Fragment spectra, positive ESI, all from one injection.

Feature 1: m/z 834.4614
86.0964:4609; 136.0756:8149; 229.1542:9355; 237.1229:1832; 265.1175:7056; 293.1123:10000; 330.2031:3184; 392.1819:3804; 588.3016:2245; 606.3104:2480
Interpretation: Fragments with one fitting formula: 136.0756 C8H10NO+, 86.0964 C5H12N+. Often a marker: 136.0756 (tyrosine immonium), 86.0964 (leucine or isoleucine immonium); isomers are possible. Formula: undetermined. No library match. RT = 2.7 min

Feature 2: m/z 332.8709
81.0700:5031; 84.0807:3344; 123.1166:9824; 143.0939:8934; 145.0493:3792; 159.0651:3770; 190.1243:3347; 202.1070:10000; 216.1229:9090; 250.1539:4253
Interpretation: Fragments with one fitting formula: 123.1166 C9H15+, 84.0807 C5H10N+, 81.0700 C6H9+. Often a marker: 84.0807 (lysine or pipecolate immonium); isomers are possible. Formula: undetermined. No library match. RT = 2.9 min

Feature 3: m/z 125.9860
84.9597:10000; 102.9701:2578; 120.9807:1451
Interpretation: Reads as calcium adduct ion (CaC3H4NO2+). RT = 2.8 min

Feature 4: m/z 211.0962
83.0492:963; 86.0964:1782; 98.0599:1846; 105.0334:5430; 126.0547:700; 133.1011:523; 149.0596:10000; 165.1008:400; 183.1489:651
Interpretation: Fragments with one fitting formula: 133.1011 C10H13+, 83.0492 C5H7O+. Formula: undetermined. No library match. RT = 2.7 min

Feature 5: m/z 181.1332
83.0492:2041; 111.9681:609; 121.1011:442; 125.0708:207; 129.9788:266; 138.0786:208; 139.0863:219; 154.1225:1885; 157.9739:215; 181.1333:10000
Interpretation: Likely formula C10H16N2O ([M+H]+, ion C10H17N2O+). RT = 2.8 min.
Peak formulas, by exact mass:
m/z 181.1333 C10H17N2O+ (precursor)
m/z 154.1225 C9H16NO+ (loss of HCN)
m/z 139.0863 C7H11N2O+ (loss of C3H6)
m/z 138.0786 C7H10N2O+•
m/z 125.0708 C6H9N2O+ (loss of C4H8)
m/z 121.1011 C9H13+ (loss of CH4N2O)
m/z 83.0492 C5H7O+ (loss of C5H10N2)

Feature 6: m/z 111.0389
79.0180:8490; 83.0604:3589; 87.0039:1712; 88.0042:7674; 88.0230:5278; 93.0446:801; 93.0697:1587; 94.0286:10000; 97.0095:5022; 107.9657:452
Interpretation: Formula: undetermined. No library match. RT = 2.9 min

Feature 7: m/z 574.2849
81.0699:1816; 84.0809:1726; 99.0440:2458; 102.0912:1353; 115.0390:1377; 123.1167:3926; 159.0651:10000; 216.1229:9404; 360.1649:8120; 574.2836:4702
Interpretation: Best ion formula, uncertain: C27H44NO12+. RT = 2.9 min.
Peak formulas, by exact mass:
m/z 574.2836 C27H44NO12+ (precursor)
m/z 360.1649 C16H26NO8+
m/z 216.1229 C10H18NO4+
m/z 159.0651 C7H11O4+
m/z 123.1167 C9H15+
m/z 115.0390 C5H7O3+
m/z 102.0912 C5H12NO+
m/z 99.0440 C5H7O2+
m/z 84.0809 C5H10N+
m/z 81.0699 C6H9+

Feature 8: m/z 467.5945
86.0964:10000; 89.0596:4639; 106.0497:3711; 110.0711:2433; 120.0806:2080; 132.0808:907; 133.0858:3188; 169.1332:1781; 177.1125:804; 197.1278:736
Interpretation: Fragments with one fitting formula: 169.1332 C9H17N2O+, 133.0858 C6H13O3+, 132.0808 C9H10N+, 120.0806 C8H10N+, 110.0711 C5H8N3+, 106.0497 C3H8NO3+, 89.0596 C4H9O2+, 86.0964 C5H12N+. Often a marker: 133.0858 (polyethylene glycol unit), 120.0806 (phenylalanine immonium), 110.0711 (histidine immonium); isomers are possible. Formula: undetermined. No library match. RT = 2.7 min

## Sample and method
Species: Homo sapiens
Mass spectrometer: Q Exactive
Sample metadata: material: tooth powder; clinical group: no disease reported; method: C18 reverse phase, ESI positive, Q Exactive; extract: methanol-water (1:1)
Study: phase2 1000 teeth
